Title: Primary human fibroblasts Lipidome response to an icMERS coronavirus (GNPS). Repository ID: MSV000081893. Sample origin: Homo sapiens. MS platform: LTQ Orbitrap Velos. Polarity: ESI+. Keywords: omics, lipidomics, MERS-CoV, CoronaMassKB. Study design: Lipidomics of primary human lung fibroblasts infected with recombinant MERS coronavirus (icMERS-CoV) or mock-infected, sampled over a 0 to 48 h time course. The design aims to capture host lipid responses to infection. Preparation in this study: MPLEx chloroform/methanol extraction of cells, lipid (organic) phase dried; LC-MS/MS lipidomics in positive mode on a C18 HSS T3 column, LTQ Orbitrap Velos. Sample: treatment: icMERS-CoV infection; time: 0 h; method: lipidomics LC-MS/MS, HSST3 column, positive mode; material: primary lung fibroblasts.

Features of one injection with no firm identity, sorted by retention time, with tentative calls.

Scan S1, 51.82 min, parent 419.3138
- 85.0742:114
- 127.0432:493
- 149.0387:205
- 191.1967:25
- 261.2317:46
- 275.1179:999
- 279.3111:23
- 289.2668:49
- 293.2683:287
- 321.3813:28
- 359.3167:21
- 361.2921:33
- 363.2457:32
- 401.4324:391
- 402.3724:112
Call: Composition C26H43O4+; not identified further. A better scan would help confirm this. Some main peaks are unassigned, so the spectrum may be mixed.

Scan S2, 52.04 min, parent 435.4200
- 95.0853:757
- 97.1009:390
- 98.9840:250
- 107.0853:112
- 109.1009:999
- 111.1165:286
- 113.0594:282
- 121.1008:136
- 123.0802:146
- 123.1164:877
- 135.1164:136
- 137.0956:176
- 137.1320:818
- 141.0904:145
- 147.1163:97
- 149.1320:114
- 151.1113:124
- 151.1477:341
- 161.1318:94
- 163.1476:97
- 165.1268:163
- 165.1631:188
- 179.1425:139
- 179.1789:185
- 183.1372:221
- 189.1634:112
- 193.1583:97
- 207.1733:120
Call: C29H55O2+; most likely C29H54O2 as [M+H]+. No structure assigned.
Assigned peaks: 207.1733 C14H23O+; 193.1583 C13H21O+; 189.1634 C14H21+; 183.1372 C11H19O2+; 179.1789 C13H23+; 179.1425 C12H19O+; 165.1631 C12H21+; 165.1268 C11H17O+; 163.1476 C12H19+; 161.1318 C12H17+; 151.1477 C11H19+; 151.1113 C10H15O+; 149.1320 C11H17+; 147.1163 C11H15+; 141.0904 C8H13O2+; 137.1320 C10H17+; 137.0956 C9H13O+; 135.1164 C10H15+; 123.1164 C9H15+; 123.0802 C8H11O+; 121.1008 C9H13+; 113.0594 C6H9O2+; 111.1165 C8H15+; 109.1009 C8H13+; 107.0853 C8H11+; 97.1009 C7H13+; 95.0853 C7H11+

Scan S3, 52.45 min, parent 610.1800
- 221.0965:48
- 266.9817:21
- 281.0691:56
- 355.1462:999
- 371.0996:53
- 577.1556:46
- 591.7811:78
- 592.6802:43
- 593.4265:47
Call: Reads as siloxane background ion. A better scan would help confirm this.

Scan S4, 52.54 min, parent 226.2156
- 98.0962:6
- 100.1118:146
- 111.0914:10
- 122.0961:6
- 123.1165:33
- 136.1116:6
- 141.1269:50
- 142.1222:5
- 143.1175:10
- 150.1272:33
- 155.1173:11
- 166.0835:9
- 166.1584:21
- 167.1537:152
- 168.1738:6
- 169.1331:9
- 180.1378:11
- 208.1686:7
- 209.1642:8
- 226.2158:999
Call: Ion formula probably C14H28NO+. This spectrum alone may not be enough to confirm it.
Assigned peaks: 226.2158 C14H28NO+ precursor; 168.1738 C11H22N+ loss of C3H6O; 166.1584 C11H20N+ loss of C3H8O; 141.1269 C9H17O+ loss of C5H11N; 123.1165 C9H15+; 122.0961 C8H12N+; 100.1118 C6H14N+

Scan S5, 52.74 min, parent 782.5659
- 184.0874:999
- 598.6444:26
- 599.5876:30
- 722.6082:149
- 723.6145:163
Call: Probably PC 36:4, C44H80NO8P, as [M+H]+.

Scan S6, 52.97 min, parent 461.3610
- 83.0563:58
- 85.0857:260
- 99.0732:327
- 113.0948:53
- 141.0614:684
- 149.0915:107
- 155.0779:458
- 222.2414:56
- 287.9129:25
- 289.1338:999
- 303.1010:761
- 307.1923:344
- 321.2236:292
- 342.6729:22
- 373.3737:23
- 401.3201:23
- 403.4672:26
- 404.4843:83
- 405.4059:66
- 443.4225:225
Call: Composition C29H49O4+; not identified further. A better scan would help confirm this. Some main peaks are unassigned, so the spectrum may be mixed.

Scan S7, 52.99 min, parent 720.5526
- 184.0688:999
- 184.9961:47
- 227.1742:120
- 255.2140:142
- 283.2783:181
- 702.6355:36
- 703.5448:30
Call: Ion formula probably C39H79NO8P+. A better scan would help confirm this.

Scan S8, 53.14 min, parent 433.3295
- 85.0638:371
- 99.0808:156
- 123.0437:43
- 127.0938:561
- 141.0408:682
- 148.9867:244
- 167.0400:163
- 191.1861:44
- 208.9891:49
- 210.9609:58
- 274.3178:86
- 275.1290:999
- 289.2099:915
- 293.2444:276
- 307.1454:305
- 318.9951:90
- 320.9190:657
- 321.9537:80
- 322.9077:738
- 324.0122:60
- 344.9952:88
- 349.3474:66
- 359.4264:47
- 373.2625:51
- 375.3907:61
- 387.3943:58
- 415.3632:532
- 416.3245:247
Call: Ion formula probably C27H45O4+. Some main peaks are unassigned, so the spectrum may be mixed.

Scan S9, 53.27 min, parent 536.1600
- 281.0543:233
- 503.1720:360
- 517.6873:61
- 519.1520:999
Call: Reads as siloxane background ion. A better scan would help confirm this.

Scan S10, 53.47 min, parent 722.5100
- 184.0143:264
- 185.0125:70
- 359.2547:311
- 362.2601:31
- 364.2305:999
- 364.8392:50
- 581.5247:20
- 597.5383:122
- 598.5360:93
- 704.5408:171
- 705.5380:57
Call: Composition C41H73NO7P+; not identified further. A better scan would help confirm this.
Assigned peaks: 184.0143 C7H7NO3P+

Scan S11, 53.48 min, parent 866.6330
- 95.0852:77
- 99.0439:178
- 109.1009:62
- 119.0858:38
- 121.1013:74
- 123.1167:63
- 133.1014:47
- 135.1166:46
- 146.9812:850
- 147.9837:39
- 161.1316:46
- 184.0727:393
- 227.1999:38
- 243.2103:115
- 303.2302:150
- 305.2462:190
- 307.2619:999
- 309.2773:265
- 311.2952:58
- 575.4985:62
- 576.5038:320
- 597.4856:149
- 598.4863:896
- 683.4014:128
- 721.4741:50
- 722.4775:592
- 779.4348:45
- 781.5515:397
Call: Low-mass fragments fit 123.1167 C9H15+, 121.1013 C9H13+, 109.1009 C8H13+, 99.0439 C5H7O2+, 95.0852 C7H11+.

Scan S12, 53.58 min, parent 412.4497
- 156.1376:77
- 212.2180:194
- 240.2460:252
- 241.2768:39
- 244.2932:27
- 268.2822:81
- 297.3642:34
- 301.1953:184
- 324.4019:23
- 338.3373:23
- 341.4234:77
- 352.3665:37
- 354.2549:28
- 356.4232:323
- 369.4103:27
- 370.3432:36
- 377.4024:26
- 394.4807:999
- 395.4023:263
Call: Ion formula probably C27H58NO+. A better scan would help confirm this. Some main peaks are unassigned, so the spectrum may be mixed.

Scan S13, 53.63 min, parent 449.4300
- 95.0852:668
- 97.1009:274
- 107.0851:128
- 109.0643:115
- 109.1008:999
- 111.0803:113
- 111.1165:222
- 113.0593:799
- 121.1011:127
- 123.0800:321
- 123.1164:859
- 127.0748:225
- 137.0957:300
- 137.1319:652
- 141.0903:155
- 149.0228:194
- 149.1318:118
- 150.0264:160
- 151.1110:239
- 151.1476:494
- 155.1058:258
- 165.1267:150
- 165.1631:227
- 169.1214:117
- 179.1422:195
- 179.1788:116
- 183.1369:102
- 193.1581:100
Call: Low-mass fragments fit 165.1631 C12H21+, 151.1476 C11H19+, 149.1318 C11H17+, 137.1319 C10H17+, 123.1164 C9H15+, 121.1011 C9H13+, 111.1165 C8H15+, 111.0803 C7H11O+, 109.1008 C8H13+, 107.0851 C8H11+, 97.1009 C7H13+, 95.0852 C7H11+.

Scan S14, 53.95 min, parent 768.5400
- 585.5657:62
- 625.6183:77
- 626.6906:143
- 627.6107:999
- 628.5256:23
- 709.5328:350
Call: Ion formula probably C43H77NO8P+. What was isolated is the M+2 isotope of that ion.

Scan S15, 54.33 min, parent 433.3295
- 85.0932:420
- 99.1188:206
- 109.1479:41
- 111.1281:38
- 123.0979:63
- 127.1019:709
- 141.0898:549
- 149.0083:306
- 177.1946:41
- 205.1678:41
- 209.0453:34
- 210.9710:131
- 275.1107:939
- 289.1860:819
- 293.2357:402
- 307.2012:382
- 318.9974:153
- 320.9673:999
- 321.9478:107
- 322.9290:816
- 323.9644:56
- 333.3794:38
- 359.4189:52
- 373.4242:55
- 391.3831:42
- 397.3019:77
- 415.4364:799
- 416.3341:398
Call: Ion formula probably C27H45O4+. Some main peaks are unassigned, so the spectrum may be mixed.

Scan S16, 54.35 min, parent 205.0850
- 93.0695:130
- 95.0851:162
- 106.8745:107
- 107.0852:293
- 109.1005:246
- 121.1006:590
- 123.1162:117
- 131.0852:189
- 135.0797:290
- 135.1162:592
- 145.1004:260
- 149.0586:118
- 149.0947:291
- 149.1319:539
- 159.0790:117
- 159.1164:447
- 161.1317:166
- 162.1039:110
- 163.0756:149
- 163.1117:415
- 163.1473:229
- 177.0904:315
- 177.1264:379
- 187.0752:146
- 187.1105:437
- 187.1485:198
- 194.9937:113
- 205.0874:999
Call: Ion formula probably C12H13O3+. This spectrum alone may not be enough to confirm it.

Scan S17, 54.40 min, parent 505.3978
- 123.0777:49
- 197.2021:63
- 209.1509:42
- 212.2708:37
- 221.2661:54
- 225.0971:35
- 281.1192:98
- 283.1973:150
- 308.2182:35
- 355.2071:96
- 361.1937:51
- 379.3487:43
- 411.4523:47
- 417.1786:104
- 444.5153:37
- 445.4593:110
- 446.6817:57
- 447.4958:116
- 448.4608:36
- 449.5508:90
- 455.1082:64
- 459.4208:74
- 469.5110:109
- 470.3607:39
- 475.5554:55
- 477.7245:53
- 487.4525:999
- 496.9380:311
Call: Ion formula probably C30H53N2O4+. A better scan would help confirm this. Some main peaks are unassigned, so the spectrum may be mixed.

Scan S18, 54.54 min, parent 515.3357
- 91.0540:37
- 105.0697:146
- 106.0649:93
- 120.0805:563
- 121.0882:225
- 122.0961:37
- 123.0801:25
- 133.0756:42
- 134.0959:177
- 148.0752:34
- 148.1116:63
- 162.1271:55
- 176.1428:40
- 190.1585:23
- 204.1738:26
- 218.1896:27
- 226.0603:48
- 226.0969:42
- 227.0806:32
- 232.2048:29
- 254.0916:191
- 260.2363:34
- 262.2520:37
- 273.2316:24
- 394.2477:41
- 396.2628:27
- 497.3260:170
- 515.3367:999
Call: [M+H]+ of C32H42N4O2; a weak lead is CCCCCCCCCCCCc1ccc(NN=c2c(=O)ccc(=NNc3ccc(C)cc3C)c2=O)cc1 or something close to it.
Assigned peaks: 515.3367 C32H43N4O2+ precursor; 497.3260 C32H41N4O+ loss of H2O; 396.2628 C24H34N3O2+; 394.2477 C24H32N3O2+; 273.2316 C18H29N2+; 262.2520 C18H32N+; 260.2363 C18H30N+; 254.0916 C14H12N3O2+; 232.2048 C16H26N+; 227.0806 C13H11N2O2+; 226.0969 C13H12N3O+; 226.0603 C12H8N3O2+; 218.1896 C15H24N+; 204.1738 C14H22N+; 190.1585 C13H20N+; 176.1428 C12H18N+; 162.1271 C11H16N+; 148.1116 C10H14N+; 148.0752 C9H10NO+; 134.0959 C9H12N+; 133.0756 C8H9N2+; 123.0801 C8H11O+; 122.0961 C8H12N+; 121.0882 C8H11N+•; 120.0805 C8H10N+; 106.0649 C7H8N+; 105.0697 C8H9+; 91.0540 C7H7+

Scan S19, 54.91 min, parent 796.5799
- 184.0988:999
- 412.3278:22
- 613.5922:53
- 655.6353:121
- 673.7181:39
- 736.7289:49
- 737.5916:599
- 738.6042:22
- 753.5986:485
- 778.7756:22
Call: Ion formula probably C45H83NO8P+. A better scan would help confirm this. Some main peaks are unassigned, so the spectrum may be mixed.
